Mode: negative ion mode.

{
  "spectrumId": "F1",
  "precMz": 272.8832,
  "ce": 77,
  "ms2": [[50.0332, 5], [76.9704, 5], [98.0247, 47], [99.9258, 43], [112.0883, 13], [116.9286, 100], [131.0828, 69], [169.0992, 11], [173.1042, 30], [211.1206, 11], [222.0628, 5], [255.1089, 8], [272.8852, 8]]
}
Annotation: Reads as inorganic or metal-containing ion. A better scan would help confirm this. (p = 0.78) The spectrum may be mixed. Retention 12.4 min.

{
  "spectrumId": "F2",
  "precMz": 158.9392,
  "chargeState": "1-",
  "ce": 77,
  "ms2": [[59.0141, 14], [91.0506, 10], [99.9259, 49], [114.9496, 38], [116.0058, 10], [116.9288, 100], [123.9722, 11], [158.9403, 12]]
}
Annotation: Reads as inorganic or metal-containing ion. (p = 0.80). Retention 12.4 min.

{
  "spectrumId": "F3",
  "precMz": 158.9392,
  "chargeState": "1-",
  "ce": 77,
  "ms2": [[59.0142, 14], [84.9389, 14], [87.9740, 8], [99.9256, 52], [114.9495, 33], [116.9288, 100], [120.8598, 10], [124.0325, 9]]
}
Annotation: Reads as inorganic or metal-containing ion. (p = 0.80). Retention 12.4 min.

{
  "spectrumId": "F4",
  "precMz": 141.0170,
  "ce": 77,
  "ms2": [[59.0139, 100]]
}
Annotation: Best ion formula, uncertain: C4H6NaO4-. Another ion of the same compound would help confirm this. (p = 0.81). Retention 12.4 min.
Peak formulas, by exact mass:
  59.0139 C2H3O2- (C2H3NaO2 lost)

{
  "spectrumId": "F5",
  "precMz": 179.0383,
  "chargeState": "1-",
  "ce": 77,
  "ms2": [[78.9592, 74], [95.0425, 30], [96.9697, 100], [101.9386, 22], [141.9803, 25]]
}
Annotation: Reads as inorganic or metal-containing ion. (p = 0.80). Retention 12.4 min.

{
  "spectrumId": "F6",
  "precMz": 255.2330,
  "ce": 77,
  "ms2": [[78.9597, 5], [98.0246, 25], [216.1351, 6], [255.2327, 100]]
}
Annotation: Composition C16H31O2-; not identified further. Retention 12.4 min.

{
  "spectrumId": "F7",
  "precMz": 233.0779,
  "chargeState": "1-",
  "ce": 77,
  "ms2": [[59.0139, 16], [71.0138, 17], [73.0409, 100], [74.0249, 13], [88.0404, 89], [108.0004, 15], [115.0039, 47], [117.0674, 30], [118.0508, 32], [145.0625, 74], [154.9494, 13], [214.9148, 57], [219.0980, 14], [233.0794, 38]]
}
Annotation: Tentatively Thr-Asp, CC(O)C(N)C(=O)NC(CC(=O)O)C(=O)O or a related isomer (C8H14N2O6, [M-H]-). Class: Carboxylic acids and derivatives. (p = 0.51). Retention 12.4 min.
Possible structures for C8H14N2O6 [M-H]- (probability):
  Thr-Asp, CC(O)C(N)C(=O)NC(CC(=O)O)C(=O)O: 51%
  none of these: 49%
Peak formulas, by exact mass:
  233.0794 C8H13N2O6- (precursor)
  145.0625 C5H9N2O3- (C3H4O3 lost)
  118.0508 C4H8NO3- (C4H5NO3 lost)
  117.0674 C4H9N2O2- (C4H4O4 lost)
  115.0039 C4H3O4- (C4H10N2O2 lost)
  88.0404 C3H6NO2- (C5H7NO4 lost)
  74.0249 C2H4NO2- (C6H9NO4 lost)
  73.0409 C2H5N2O- (C6H8O5 lost)
  71.0138 C3H3O2- (C5H10N2O4 lost)
  59.0139 C2H3O2- (C6H10N2O4 lost)

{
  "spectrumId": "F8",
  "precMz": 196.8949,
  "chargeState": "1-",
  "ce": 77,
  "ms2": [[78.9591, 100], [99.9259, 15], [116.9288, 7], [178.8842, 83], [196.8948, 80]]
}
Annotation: Reads as inorganic or metal-containing ion. (p = 0.80). Retention 12.5 min.

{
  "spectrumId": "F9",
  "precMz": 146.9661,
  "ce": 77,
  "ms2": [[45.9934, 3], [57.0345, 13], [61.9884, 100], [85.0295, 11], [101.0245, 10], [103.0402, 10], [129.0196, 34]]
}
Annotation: No confident formula. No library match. Retention 12.4 min.

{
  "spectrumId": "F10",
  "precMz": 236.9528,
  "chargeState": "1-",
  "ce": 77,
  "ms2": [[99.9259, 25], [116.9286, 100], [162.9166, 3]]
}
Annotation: Reads as metal adduct ion. (p = 0.53). Retention 12.4 min.

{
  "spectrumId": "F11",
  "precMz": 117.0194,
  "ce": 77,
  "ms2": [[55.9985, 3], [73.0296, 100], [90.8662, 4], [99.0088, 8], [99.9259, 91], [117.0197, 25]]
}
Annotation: [M-H]- of C4H6O4; best candidate, uncertain: Succinic acid, O=C(O)CCC(=O)O. (p = 0.60) The spectrum may be mixed. Retention 12.4 min.
Possible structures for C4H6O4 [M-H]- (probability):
  Succinic acid, O=C(O)CCC(=O)O: 60%
  none of these: 40%
Peak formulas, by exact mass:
  117.0197 C4H5O4- (precursor)
  99.0088 C4H3O3- (H2O lost)
  73.0296 C3H5O2- (CO2 lost)

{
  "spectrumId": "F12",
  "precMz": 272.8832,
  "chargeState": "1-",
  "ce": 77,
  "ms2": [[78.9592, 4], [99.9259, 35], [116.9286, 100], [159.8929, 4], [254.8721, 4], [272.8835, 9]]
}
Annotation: Reads as inorganic or metal-containing ion. A better scan would help confirm this. (p = 0.78). Retention 12.5 min.

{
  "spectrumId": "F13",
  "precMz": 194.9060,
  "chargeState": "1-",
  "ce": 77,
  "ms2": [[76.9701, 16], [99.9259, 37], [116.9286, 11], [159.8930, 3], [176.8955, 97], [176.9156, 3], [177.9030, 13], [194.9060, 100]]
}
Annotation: Reads as inorganic or metal-containing ion. (p = 0.80). Retention 12.4 min.

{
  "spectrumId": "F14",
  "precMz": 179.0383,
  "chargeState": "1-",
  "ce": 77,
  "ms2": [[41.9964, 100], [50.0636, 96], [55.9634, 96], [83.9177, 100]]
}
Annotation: Reads as inorganic or metal-containing ion. A better scan would help confirm this. (p = 0.78). Retention 12.4 min.

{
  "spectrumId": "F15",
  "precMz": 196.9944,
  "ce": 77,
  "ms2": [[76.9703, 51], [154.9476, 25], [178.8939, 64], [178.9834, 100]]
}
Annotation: Reads as inorganic or metal-containing ion. (p = 0.80). Retention 12.4 min.

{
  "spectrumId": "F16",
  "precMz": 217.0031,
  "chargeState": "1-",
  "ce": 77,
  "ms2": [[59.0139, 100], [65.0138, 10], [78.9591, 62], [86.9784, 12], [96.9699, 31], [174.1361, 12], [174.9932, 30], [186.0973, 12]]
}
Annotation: Mass differences fit C2H2O to 174.9932. Candidate ion formulas, none certain: C4H11O6P2- (score 0.42, explains 68%). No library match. Retention 12.4 min.

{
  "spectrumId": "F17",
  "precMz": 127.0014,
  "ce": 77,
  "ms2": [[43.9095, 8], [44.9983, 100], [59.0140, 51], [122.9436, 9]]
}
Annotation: Reads as salt cluster ion (C3H4O4Na-). A better scan would help confirm this. (p = 0.95). Retention 12.4 min.

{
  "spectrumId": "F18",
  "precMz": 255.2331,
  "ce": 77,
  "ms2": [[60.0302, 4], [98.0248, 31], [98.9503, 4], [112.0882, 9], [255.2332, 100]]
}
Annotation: Composition C16H31O2-; not identified further. Retention 12.4 min.

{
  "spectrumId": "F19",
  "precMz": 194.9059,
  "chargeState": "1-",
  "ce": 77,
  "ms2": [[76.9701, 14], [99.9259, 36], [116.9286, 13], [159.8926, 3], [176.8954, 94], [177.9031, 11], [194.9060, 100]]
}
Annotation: Reads as inorganic or metal-containing ion. (p = 0.80). Retention 12.4 min.

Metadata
Species: Escherichia coli
Instrument: Thermo Orbitrap Exploris 240
Run details: strain: clinical isolate; time: 2 h; treatment: untreated growth control; material: bacterial cell pellet; timepoint: 2h; sample source: E coli bacteria medium supernatant
Dataset: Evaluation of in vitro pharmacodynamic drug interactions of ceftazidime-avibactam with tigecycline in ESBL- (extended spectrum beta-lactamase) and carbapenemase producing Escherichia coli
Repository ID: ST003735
